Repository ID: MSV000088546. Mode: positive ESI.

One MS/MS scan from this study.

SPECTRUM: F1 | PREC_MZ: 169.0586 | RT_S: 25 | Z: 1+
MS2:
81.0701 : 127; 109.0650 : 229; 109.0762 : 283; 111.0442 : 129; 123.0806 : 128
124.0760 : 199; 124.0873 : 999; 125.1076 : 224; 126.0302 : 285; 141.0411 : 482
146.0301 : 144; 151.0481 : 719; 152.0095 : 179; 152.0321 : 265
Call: Ion C5H10N2NaO3+, likely [M+Na]+ of C5H10N2O3; structure open.
